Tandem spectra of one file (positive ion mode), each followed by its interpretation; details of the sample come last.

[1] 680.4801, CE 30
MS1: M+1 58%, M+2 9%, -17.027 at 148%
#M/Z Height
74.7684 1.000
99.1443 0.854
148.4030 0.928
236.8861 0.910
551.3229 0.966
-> Best ion formula, uncertain: C42H67NO4P+. A better scan would help confirm this. Some main peaks are unassigned, so the spectrum may be mixed. Retention time: 1442 s.

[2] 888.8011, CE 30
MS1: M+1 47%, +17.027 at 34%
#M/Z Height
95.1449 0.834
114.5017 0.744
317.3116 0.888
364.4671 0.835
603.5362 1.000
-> Composition C56H106NO6+; not identified further. A better scan would help confirm this. Some main peaks are unassigned, so the spectrum may be mixed. Retention time: 1442 s.

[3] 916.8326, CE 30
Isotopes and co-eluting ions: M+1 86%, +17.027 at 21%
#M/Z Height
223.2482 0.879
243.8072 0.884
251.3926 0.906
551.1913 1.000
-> Best ion formula, uncertain: C58H110NO6+. Some main peaks are unassigned, so the spectrum may be mixed. Retention time: 1442 s.

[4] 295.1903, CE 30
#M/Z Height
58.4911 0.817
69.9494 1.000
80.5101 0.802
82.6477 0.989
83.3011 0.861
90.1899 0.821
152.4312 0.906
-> Best ion formula, uncertain: C17H27O4+. A better scan would help confirm this. Some main peaks are unassigned, so the spectrum may be mixed. The spectrum may be mixed. Retention time: 1443 s.

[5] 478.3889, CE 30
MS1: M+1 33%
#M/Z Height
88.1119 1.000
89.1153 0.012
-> Best ion formula, uncertain: C29H52NO4+. Likely class: Steroids and steroid derivatives. A better scan would help confirm this. Retention time: 1443 s.
Annotated peaks: 88.1119 = C5H14N+

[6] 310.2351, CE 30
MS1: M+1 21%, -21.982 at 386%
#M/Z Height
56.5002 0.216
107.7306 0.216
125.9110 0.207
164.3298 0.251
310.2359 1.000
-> Composition C16H33NNaO3+; not identified further. Another ion of the same compound would help confirm this. Retention time: 1443 s.

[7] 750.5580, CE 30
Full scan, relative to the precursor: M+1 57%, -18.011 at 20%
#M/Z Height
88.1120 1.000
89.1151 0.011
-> Best ion formula, uncertain: C36H80NO14+. Another ion of the same compound would help confirm this. Retention time: 1444 s.
Annotated peaks: 88.1120 = C5H14N+

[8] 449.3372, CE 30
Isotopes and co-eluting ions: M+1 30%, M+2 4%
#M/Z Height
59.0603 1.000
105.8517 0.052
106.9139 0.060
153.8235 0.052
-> Best ion formula, uncertain: C26H45N2O4+. Retention time: 1444 s.
Annotated peaks: 59.0603 = C2H7N2+

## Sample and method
Mass spectrometer: Thermo Orbitrap ID-X Tribrid
Run type: pooled QC
Method: positive mode lipidomics, C18
Run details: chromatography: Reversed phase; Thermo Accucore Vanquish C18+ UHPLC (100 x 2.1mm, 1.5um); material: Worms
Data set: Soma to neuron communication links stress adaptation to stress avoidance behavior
